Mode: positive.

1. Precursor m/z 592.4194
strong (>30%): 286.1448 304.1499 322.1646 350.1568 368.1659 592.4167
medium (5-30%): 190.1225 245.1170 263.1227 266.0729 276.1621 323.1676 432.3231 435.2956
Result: Ranked ion formulas (unconfirmed): C32H59NNaO7+ (score 0.09, explains 93%). RT = 530 s

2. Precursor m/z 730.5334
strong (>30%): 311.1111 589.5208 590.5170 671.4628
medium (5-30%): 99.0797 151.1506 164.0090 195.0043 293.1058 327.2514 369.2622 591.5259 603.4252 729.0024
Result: Ion formula probably C40H77NO8P+. RT = 543 s.
Peak formulas, by exact mass: 671.4628 C37H68O8P+ (loss of C3H9N); 590.5170 C37H68NO4+ (loss of C3H9O4P); 589.5208 C38H69O4+ (loss of C2H8NO4P); 327.2514 C19H35O4+; 195.0043 C5H8O6P+; 164.0090 C4H7NO4P+; 99.0797 C6H11O+

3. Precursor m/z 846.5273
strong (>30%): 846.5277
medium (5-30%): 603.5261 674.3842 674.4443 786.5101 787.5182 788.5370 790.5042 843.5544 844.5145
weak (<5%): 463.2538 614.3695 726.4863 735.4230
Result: Precursor loses C2H4O2 to 786.5101. RT = 559 s

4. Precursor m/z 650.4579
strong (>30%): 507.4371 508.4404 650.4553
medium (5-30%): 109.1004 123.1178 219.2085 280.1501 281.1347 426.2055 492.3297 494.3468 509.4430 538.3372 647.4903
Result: Ion formula probably C34H67NO8P+. The selected precursor is its M+2 isotope peak. RT = 573 s

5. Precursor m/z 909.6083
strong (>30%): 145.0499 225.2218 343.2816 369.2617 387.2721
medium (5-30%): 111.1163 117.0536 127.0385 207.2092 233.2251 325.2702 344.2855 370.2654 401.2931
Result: Fragments with one fitting formula: 117.0536 C5H9O3+, 111.1163 C8H15+. RT = 587 s

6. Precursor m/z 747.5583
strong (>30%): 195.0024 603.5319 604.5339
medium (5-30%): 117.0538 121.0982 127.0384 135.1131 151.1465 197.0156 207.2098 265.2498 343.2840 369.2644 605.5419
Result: Fragments with one fitting formula: 117.0538 C5H9O3+. RT = 587 s

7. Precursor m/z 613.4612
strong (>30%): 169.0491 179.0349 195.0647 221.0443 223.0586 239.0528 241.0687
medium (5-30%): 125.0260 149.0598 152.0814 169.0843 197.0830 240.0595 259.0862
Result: Ion C35H65O8+, likely [M+H]+ of C35H64O8; structure open. A better scan would help confirm this. RT = 597 s.
Peak formulas, by exact mass: 241.0687 C11H13O6+; 239.0528 C11H11O6+; 223.0586 C11H11O5+; 221.0443 C11H9O5+; 197.0830 C10H13O4+; 195.0647 C10H11O4+; 179.0349 C9H7O4+; 169.0843 C9H13O3+; 169.0491 C8H9O4+; 149.0598 C9H9O2+

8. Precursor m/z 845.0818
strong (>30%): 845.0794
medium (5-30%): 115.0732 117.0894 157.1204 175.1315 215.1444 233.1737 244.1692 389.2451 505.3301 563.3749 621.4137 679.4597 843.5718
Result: No confident match or formula. RT = 605 s

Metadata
Source given for the study: environmental samples
Acquired on: maXis
Preparation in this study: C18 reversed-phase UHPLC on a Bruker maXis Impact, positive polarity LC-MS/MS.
Setting: cave
Material: bacterial isolate
Data set: Cave Bacteria Metabolic Profiling
